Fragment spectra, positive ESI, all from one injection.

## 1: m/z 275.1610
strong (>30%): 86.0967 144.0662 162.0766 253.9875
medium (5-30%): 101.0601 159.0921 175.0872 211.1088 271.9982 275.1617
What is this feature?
C12H23N2O5+; most likely C12H22N2O5 as [M+H]+. No structure assigned. Likely class: Carboxylic acids and derivatives. Confidence 0.71. RT = 1.4 min

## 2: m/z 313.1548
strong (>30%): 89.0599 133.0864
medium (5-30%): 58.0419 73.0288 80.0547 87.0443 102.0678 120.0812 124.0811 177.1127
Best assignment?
Likely Phe-Phe, NC(Cc1ccccc1)C(=O)NC(Cc1ccccc1)C(=O)O or a close isomer (C18H20N2O3, [M+H]+). Likely class: Carboxylic acids and derivatives. Confidence 0.77. RT = 2.8 min.
Ranked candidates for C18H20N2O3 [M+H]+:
- Phe-Phe, NC(Cc1ccccc1)C(=O)NC(Cc1ccccc1)C(=O)O, p=0.77
- something else, p=0.23

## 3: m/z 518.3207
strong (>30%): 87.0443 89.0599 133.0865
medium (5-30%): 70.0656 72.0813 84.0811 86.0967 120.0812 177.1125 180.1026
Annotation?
Tentative composition C22H48NO12+. Confidence 0.56. RT = 3.0 min

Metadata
Organism: Homo sapiens
Acquired on: Q Exactive
Preparation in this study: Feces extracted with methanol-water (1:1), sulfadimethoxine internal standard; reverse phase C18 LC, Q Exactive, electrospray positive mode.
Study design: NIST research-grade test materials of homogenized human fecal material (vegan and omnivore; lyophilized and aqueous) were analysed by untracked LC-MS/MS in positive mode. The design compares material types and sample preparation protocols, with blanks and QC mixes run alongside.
Extract: methanol-water (1:1)
Material form: aqueous
Treatment: vegan diet
Material: feces
Method: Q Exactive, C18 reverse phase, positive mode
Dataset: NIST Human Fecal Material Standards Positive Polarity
